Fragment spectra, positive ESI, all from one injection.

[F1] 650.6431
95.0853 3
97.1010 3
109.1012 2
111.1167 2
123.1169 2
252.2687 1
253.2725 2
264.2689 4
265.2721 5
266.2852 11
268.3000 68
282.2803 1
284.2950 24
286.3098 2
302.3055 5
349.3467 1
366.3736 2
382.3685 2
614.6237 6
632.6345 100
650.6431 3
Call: Tentatively the lipid Cer 42:1;O2 (C42H83NO3, [M+H]+). Estimated probability 0.65. It comes off at 64.6 min.
Peak formulas, by exact mass: 264.2689 = C18H34N+; 266.2852 = C18H36N+; 268.3000 = C18H38N+; 284.2950 = C18H38NO+; 302.3055 = C18H40NO2+; 614.6237 = C42H80NO+ (loss of 2 H2O); 632.6345 = C42H82NO2+ (loss of H2O); 650.6431 = C42H84NO3+ (precursor)

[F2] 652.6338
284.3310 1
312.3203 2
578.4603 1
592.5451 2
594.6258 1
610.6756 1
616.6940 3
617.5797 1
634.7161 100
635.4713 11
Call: Likely inorganic or metal-containing ion. Estimated probability 0.65. It comes off at 63.9 min.

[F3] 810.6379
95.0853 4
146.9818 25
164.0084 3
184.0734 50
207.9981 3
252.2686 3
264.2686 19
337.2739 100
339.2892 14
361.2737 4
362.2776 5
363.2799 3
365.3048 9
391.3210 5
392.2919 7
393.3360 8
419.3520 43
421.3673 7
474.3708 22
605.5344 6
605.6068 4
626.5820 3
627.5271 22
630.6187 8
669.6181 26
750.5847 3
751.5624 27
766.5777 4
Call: Tentative composition C47H89NO7P+. Estimated probability 0.59. It comes off at 64.0 min.
Peak formulas, by exact mass: 184.0734 = C5H15NO4P+; 264.2686 = C18H34N+; 337.2739 = C21H37O3+; 339.2892 = C21H39O3+; 361.2737 = C23H37O3+; 365.3048 = C23H41O3+; 391.3210 = C25H43O3+; 392.2919 = C20H43NO4P+; 393.3360 = C25H45O3+; 419.3520 = C27H47O3+; 421.3673 = C27H49O3+; 474.3708 = C26H53NO4P+; 630.6187 = C42H80NO2+; 669.6181 = C45H81O3+; 751.5624 = C44H80O7P+ (loss of C3H9N)

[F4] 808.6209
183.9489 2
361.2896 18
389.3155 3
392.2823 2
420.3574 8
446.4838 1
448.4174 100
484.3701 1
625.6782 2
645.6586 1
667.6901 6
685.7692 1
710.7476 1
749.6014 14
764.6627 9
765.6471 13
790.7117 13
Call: Ion formula C47H87NO7P+; adduct and structure open. This scan alone may not settle the call. Estimated probability 0.97. It comes off at 64.0 min.
Peak formulas, by exact mass: 361.2896 = C27H37+

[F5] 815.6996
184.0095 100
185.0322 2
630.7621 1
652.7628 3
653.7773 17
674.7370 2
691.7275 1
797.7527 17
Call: Tentative composition C47H96N2O6P+. Much of the strong signal is not assigned to this ion. It comes off at 64.0 min.

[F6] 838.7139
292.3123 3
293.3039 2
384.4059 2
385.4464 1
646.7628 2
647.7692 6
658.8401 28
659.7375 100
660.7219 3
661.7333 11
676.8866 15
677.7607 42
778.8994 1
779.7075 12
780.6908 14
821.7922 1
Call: Ion formula C50H96NO8+; adduct and structure open. This scan alone may not settle the call. It comes off at 64.5 min.

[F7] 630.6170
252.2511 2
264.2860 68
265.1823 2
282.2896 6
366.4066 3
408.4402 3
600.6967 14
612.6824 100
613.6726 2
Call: Ion formula C42H80NO2+; adduct and structure open. This scan alone may not settle the call. Much of the strong signal is not assigned to this ion. It comes off at 63.9 min.

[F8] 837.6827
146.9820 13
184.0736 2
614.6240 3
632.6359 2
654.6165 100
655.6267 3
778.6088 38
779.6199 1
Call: Probably SM 42:1;O2, C47H95N2O6P, as [M+Na]+. Estimated probability 0.83. It comes off at 64.2 min.
Peak formulas, by exact mass: 146.9820 = C2H5NaO4P+; 778.6088 = C44H86NNaO6P+ (loss of C3H9N)

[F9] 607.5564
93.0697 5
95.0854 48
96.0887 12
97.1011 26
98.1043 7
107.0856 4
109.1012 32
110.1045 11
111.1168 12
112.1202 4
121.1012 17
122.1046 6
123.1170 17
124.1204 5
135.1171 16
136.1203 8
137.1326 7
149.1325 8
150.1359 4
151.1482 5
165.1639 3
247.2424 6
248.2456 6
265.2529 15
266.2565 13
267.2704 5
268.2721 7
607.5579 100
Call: Tentative composition C39H73O4+. It comes off at 63.7 min.

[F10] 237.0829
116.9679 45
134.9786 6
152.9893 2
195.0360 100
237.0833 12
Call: Likely calcium adduct ion: CaC8H21O3S+. Estimated probability 0.93. It comes off at 64.4 min.

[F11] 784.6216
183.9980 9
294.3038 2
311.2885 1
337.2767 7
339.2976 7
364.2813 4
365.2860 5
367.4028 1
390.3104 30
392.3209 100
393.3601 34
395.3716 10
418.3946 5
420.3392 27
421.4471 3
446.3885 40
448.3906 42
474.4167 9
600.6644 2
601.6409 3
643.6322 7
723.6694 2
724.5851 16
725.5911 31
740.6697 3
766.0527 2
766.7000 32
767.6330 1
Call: Tentatively the lipid PE 40:1 (C45H88NO8P, [M+H-H2O]+). Estimated probability 0.58. It comes off at 64.2 min.
Peak formulas, by exact mass: 448.3906 = C25H55NO3P+

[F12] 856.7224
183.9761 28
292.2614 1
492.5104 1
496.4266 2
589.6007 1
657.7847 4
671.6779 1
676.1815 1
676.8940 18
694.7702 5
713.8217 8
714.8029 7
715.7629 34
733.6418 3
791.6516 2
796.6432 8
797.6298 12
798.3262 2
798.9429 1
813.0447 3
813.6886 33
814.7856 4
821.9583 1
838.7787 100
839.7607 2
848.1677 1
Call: Tentative composition C50H98NO9+. This scan alone may not settle the call. Much of the strong signal is not assigned to this ion. It comes off at 64.5 min.

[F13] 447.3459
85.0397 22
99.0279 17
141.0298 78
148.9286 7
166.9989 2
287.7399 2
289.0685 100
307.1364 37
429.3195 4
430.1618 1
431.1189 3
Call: Tentative composition C28H47O4+. This scan alone may not settle the call. Much of the strong signal is not assigned to this ion. It comes off at 64.6 min.

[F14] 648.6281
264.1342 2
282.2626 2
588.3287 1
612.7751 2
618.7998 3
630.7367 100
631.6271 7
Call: Ion formula C42H82NO3+; adduct and structure open. This scan alone may not settle the call. Much of the strong signal is not assigned to this ion. It comes off at 63.8 min.

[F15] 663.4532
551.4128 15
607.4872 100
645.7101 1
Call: Ion formula C42H64O4P+; adduct and structure open. This scan alone may not settle the call. Much of the strong signal is not assigned to this ion. It comes off at 64.4 min.

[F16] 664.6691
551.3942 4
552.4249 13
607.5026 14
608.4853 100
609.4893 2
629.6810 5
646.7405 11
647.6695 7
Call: Likely inorganic or metal-containing ion. This scan alone may not settle the call. Estimated probability 0.78. It comes off at 64.2 min.

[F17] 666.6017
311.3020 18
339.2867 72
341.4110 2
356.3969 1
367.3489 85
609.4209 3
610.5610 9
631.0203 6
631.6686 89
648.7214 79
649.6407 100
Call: Tentative composition C41H80NO5+. Much of the strong signal is not assigned to this ion. It comes off at 63.7 min.

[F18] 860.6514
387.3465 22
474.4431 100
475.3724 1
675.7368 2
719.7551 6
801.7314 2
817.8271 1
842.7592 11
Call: Ion formula C51H91NO7P+; adduct and structure open. This scan alone may not settle the call. Estimated probability 0.91. It comes off at 63.7 min.
Peak formulas, by exact mass: 387.3465 = C23H47O4+

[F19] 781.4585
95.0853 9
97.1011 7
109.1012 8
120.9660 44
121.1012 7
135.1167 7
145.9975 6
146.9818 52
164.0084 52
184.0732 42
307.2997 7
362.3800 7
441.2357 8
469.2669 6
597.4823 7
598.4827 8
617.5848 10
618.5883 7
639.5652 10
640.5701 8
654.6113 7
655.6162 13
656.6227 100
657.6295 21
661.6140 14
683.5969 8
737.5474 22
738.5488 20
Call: Low-mass fragments fit 135.1167 C10H15+, 121.1012 C9H13+, 109.1012 C8H13+, 97.1011 C7H13+, 95.0853 C7H11+. It comes off at 64.3 min.

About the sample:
Source: Homo sapiens
Instrument: LTQ Orbitrap Velos
Study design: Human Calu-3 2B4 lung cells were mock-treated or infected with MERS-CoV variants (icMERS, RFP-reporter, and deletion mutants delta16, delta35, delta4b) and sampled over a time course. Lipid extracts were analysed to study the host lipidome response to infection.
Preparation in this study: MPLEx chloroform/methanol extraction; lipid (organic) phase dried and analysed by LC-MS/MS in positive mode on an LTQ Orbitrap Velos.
This injection: material: Calu-3 2B4 cells; method: lipidomics, positive mode; treatment: MERS-CoV delta4b mutant infection; time: 0 hours
Title: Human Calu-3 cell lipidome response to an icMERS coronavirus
